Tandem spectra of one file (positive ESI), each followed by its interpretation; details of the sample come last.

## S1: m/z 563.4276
main peaks (> 15 %): 81.0704 [C6H9+]	83.0859 [C6H11+]	95.0857 [C7H11+]	97.1005 [C7H13+]	109.1011 [C8H13+]	111.1151	114.0915	121.1011 [C9H13+]	128.1070	135.1164 [C10H15+]	149.1320 [C11H17+]	163.1477 [C12H19+]	247.2401	265.2507 [C16H34NaO+]	282.2775. other peaks (≤ 15 %): 100.0758	177.1633 [C13H21+]	191.1792 [C14H23+].
Interpretation: Ion formula probably C32H60NaO6+. This ion alone may not settle the call. Confidence 0.53. Elutes at 8.9 min.

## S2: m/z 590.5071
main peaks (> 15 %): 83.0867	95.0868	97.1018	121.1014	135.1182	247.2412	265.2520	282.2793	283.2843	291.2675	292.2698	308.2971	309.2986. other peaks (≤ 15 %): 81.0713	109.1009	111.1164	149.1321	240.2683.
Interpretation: Fragments with one fitting formula: 135.1182 C10H15+, 121.1014 C9H13+, 111.1164 C8H15+, 97.1018 C7H13+, 95.0868 C7H11+, 83.0867 C6H11+, 81.0713 C6H9+. Elutes at 8.9 min.

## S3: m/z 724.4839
main peaks (> 15 %): 165.1626	183.1749 [C12H23O+]	282.2812 [C18H36NO+]	327.2196	425.3466	425.3770	443.3515	509.3930	527.3916 [C30H55O7+]	706.5473	724.4941 [precursor]. other peaks (≤ 15 %): 345.2343	407.3347 [C22H47O6+]	443.3985	450.3326	671.5100	688.5151	689.4508 [C36H65O12+ (H2O + NH3 lost)].
Interpretation: Ion formula probably C36H70NO13+. Likely class: Saccharolipids. Confidence 0.84. Elutes at 9.0 min.

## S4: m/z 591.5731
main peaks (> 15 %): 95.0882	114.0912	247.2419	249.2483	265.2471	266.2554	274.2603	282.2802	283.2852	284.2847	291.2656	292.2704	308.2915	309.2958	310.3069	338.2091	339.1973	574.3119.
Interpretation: Ion formula probably C38H73N2O2+. The selected precursor is its M+2 isotope peak. Elutes at 9.0 min.

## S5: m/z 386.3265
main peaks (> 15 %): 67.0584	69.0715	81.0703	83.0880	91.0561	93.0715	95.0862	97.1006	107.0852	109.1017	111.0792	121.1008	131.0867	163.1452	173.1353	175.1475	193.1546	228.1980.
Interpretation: Ion formula probably C22H44NO4+. Elutes at 9.0 min.

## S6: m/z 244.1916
main peaks (> 15 %): 41.0439	55.0571	67.0560	69.0718	72.0452 [C3H6NO+]	79.0560	81.0704 [C6H9+]	83.0871	93.0701 [C7H9+]	95.0849 [C7H11+]	97.1015 [C7H13+]	107.0864 [C8H11+]	121.1029	125.0972 [C8H13O+]	135.1141	145.0995	163.1506	181.1576 [C12H21O+ (CH5NO2 lost)].
Interpretation: Likely formula C13H25NO3 ([M+H]+, ion C13H26NO3+). Confidence 0.88. Elutes at 9.0 min.

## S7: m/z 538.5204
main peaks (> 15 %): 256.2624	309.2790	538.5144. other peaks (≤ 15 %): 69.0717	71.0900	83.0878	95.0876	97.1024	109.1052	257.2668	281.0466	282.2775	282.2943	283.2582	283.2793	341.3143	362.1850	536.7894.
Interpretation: Ranked ion formulas (unconfirmed): C34H68NO3+ (score 0.74, explains 50%). The first would be C34H67NO3 as [M+H]+. If C34H68NO3+: main product ions: 309.2790 C20H37O2+, 282.2775 C18H36NO+, 256.2624 C16H34NO+. Elutes at 9.0 min.

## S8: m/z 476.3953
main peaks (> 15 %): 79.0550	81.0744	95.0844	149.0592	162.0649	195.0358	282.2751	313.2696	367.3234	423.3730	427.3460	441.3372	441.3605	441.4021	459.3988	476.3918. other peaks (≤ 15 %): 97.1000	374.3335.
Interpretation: Losses from the precursor: H2O + NH3 to 441.3605. Fragments with one fitting formula: 97.1000 C7H13+, 79.0550 C6H7+. Elutes at 9.0 min.

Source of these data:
Source given for the study: unidentified soil organisms
Instrument: TripleTOF 5600
Study design: Untargeted metabolomics of soil samples was used to study how soil metabolites change under different nitrogen deposition conditions.
This injection: method: positive mode, TripleTOF 5600; material: soil
Data set: Nitrogen deposition soil samples
Tags: untargeted soil metabolomics
